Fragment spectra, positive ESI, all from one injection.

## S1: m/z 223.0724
40-100%: 101.024 [C4H5O3+ loss of C6H6N2O],104.993,123.056 [C6H7N2O+ loss of C4H4O3],179.082 [C9H11N2O2+ loss of CO2],221.046,223.072 [precursor] | 10-40%: 105.001,116.993 [C2HN2O4+ loss of C8H10],132.988,134.025 [C7H4NO2+ loss of C3H7NO2],155.975,162.055 [C9H8NO2+ loss of CH3NO2],200.973,205.017
Best ion formula, uncertain: C10H11N2O4+. Confidence 0.69. tR 1.4 min.

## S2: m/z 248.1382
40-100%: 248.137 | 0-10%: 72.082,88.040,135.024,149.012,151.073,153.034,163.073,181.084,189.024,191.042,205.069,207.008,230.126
Small ions: 88.040 C3H6NO2+. tR 1.4 min.

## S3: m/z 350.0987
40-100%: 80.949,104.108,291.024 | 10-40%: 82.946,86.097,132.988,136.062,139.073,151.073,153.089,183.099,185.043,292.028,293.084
Small ions: 136.062 C5H6N5+, 104.108 C5H14NO+, 86.097 C5H12N+. tR 1.5 min.

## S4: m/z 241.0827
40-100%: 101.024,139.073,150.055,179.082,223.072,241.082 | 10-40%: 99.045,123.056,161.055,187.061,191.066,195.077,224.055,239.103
Likely calcium adduct ion: CaC7H18N2O3Na+. Confidence 0.53. tR 1.5 min.

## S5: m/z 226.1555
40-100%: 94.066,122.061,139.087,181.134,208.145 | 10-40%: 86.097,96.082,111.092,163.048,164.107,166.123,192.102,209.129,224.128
Precursor loses H2O to 208.145, CH3NO to 181.134. Formula candidates: C11H20N3O2+, score 0.84. Top candidate: [M+H]+ of C11H19N3O2. Under C11H20N3O2+: fragment formulas: 209.129 C11H17N2O2+, 208.145 C11H18N3O+, 181.134 C10H17N2O+, 166.123 C10H16NO+, 164.107 C10H14NO+, 139.087 C7H11N2O+, 122.061 C7H8NO+, 111.092 C6H11N2+, 96.082 C6H10N+, 94.066 C6H8N+, 86.097 C5H12N+. tR 1.5 min.

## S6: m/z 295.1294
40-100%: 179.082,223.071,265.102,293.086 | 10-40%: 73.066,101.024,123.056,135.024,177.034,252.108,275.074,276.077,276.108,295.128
Small ions: 123.056 C6H7N2O+, 101.024 C4H5O3+. tR 1.5 min.

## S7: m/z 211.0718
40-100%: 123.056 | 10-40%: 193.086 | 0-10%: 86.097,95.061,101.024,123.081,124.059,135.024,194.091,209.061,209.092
Small ions: 123.081 C8H11O+, 123.056 C6H7N2O+. tR 1.5 min.

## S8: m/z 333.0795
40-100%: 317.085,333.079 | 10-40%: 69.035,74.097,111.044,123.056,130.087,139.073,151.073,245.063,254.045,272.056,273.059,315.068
Reads as metal adduct ion. Confidence 0.54. tR 1.5 min.

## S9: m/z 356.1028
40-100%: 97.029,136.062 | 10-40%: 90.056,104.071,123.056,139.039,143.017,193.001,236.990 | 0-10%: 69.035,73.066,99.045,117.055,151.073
Small ions: 139.039 C7H7O3+, 136.062 C5H6N5+, 123.056 C6H7N2O+, 117.055 C5H9O3+, 104.071 C4H10NO2+, 99.045 C5H7O2+, 97.029 C5H5O2+, 90.056 C3H8NO2+. Formula candidates: C13H18N5O5S+, score 0.21. tR 1.5 min.

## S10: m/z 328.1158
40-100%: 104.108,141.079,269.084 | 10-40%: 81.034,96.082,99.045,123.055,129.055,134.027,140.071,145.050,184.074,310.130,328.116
Small ions: 140.071 C7H10NO2+, 129.055 C6H9O3+, 123.055 C6H7N2O+, 104.108 C5H14NO+, 99.045 C5H7O2+, 96.082 C6H10N+, 81.034 C5H5O+. tR 1.5 min.

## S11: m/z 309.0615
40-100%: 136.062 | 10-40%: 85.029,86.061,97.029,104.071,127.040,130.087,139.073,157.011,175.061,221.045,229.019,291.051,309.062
Precursor loses H2O to 291.051. Small ions: 136.062 C5H6N5+, 130.087 C6H12NO2+, 127.040 C6H7O3+, 104.071 C4H10NO2+, 97.029 C5H5O2+, 86.061 C4H8NO+, 85.029 C4H5O2+. tR 1.5 min.

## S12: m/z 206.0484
40-100%: 85.029 [C4H5O2+ loss of C3H7NO2S],123.056,141.066,160.043 [C6H10NO2S+ loss of CH2O2] | 10-40%: 56.051 [C3H6N+ loss of C4H6O4S],69.035 [C4H5O+ loss of C3H7NO3S],88.040 [C3H6NO2+ loss of C4H6O2S],114.038 [C5H8NS+ loss of C2H4O4],144.066 [C6H10NO3+ loss of CH2OS],204.123,206.049 [precursor] | 0-10%: 90.038 [C3H8NS+ loss of C4H4O4],99.045 [C5H7O2+ loss of C2H5NO2S],135.024
Best ion formula, uncertain: C7H12NO4S+. The call may need more than this one scan. Confidence 0.81. tR 1.5 min.
Chance of each structure for C7H11NO4S [M+H]+: CC1(C(=O)O)NC(C(=O)O)CCS1 (in silico), p=0.12; 1,4-thiazepane-3,5-dicarboxylic acid, O=C(O)C1CCSCC(C(=O)O)N1, p=0.11; 2-ethyl-1,3-thiazolidine-2,4-dicarboxylic acid, CCC1(C(=O)O)NC(C(=O)O)CS1, p=0.03; other, p=0.74

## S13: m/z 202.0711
40-100%: 86.061 [C4H8NO+ loss of C4H4O4],86.097 [C5H12N+ loss of C3O5],139.037,142.087,156.066 [C7H10NO3+ loss of CH2O2],202.071 [precursor] | 10-40%: 70.066 [C4H8N+ loss of C4H4O5],71.050 [C4H7O+ loss of C4H5NO4],84.082 [C5H10N+ loss of C3H2O5],85.029 [C4H5O2+ loss of C4H7NO3],88.040 [C3H6NO2+ loss of C5H6O3],101.024 [C4H5O3+ loss of C4H7NO2],132.066 [C5H10NO3+ loss of C3H2O2],160.097
Likely formula C8H11NO5 ([M+H]+, ion C8H12NO5+). Confidence 0.81. tR 1.5 min.
Chance of each structure for C8H11NO5 [M+H]+: CC(=O)C(=O)N1CC(O)CC1C(=O)O (in silico), p=0.10; other, p=0.90

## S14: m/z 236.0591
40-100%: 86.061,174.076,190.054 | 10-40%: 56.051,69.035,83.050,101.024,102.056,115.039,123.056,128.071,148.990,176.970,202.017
Precursor loses CH2O2 to 190.054. Formula candidates: C8H14NO5S+, score 0.78. Top candidate: [M+H]+ of C8H13NO5S. Under C8H14NO5S+: peaks explained: 202.017 C7H8NO4S+, 190.054 C7H12NO3S+, 174.076 C7H12NO4+, 148.990 C4H5O4S+, 128.071 C6H10NO2+, 115.039 C5H7O3+, 102.056 C4H8NO2+, 101.024 C4H5O3+, 86.061 C4H8NO+, 83.050 C5H7O+, 69.035 C4H5O+, 56.051 C3H6N+. tR 1.5 min.

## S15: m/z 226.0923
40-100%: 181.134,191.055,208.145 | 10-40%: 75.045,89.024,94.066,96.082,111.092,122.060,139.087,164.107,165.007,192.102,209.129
The ion is C7H16NO7+. This scan alone may not settle the call. tR 1.5 min.

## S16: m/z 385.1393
40-100%: 252.073,326.103 [C18H16NO5+ loss of C2H5NO] | 10-40%: 90.056 [C3H8NO2+],308.092 [C18H14NO4+ loss of C2H7NO2],327.105,385.139 [precursor] | 0-10%: 104.071 [C4H10NO2+],111.044 [C6H7O2+],129.055 [C6H9O3+],145.050 [C6H9O4+],151.073,253.076,269.015,345.109 [C17H17N2O6+ loss of C3H4]
Likely formula C20H20N2O6 ([M+H]+, ion C20H21N2O6+). Confidence 0.71. tR 1.5 min.

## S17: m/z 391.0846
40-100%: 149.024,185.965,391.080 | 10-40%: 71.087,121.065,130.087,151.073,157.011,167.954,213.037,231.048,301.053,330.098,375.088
Small ions: 130.087 C6H12NO2+, 121.065 C8H9O+. tR 1.5 min.

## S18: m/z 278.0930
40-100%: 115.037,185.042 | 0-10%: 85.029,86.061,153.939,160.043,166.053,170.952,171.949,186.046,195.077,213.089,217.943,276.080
Small ions: 86.061 C4H8NO+, 85.029 C4H5O2+. tR 1.5 min.

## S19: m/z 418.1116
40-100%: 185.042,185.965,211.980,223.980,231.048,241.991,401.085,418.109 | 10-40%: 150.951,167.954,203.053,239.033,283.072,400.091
Precursor loses NH3 to 401.085. Formula candidates: C16H24N3O6S2+, score 0.08. tR 1.5 min.

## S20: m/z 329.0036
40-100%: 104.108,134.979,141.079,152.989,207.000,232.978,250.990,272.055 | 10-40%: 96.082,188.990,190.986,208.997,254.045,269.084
Small ions: 104.108 C5H14NO+, 96.082 C6H10N+. tR 1.5 min.

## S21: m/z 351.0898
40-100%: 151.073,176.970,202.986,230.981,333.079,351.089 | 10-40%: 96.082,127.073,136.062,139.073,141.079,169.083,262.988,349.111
Small ions: 136.062 C5H6N5+, 96.082 C6H10N+. tR 1.5 min.

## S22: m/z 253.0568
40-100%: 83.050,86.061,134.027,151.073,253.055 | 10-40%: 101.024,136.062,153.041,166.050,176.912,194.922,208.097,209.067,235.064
Precursor loses CO2 to 209.067. Small ions: 101.024 C4H5O3+. tR 1.5 min.

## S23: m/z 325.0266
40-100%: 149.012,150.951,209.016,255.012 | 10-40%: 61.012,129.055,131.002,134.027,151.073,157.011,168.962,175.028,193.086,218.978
Unassigned. tR 1.6 min.

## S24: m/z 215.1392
40-100%: 70.066 [C4H8N+ loss of C6H11NO3],86.097 [C5H12N+ loss of C5H7NO3],105.038,116.071 [C5H10NO2+ loss of C5H9NO],151.073 | 10-40%: 72.082 [C4H10N+ loss of C6H9NO3],100.076 [C5H10NO+ loss of C5H9NO2],102.056 [C4H8NO2+ loss of C6H11NO],152.032,153.052,153.959,189.087,215.139 [precursor] | 0-10%: 170.081 [C8H12NO3+ loss of C2H7N]
Likely formula C10H18N2O3 ([M+H]+, ion C10H19N2O3+). Confidence 0.92. tR 1.6 min.

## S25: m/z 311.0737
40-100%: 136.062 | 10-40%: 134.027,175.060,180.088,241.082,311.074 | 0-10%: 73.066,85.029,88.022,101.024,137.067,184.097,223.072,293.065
Small ions: 136.062 C5H6N5+, 101.024 C4H5O3+, 85.029 C4H5O2+. tR 1.6 min.

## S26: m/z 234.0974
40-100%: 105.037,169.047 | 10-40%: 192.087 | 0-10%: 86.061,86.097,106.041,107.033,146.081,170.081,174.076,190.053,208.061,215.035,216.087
Precursor loses C2H2O to 192.087. Small ions: 146.081 C6H12NO3+, 86.097 C5H12N+, 86.061 C4H8NO+. tR 1.6 min.

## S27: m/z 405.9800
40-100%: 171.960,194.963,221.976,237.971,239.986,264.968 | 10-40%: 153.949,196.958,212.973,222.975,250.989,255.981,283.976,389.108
Reads as inorganic or metal-containing ion. Confidence 0.80. tR 1.6 min.

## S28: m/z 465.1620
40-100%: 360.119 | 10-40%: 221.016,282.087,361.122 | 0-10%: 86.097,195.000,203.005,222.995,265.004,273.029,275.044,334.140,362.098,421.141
Small ions: 86.097 C5H12N+. tR 1.6 min.

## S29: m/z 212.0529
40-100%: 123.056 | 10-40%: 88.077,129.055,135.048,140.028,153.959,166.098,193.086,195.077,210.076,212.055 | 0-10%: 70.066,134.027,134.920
Best ion formula, uncertain: C7H11NNaO5+. The call may need more than this one scan. Much of the strong signal is not assigned to this ion. tR 1.6 min.

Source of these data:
Organism or sample type: Fusarium fujikuroi
Mass spectrometer: Q Exactive
Run details: treatment: conditioned medium of R. solanacearum GMI1000 (ralsolamycin producer); material: culture extract; medium: high-nitrogen ICI medium (60 mM NH4NO3)
Project: Fusarium
Accession: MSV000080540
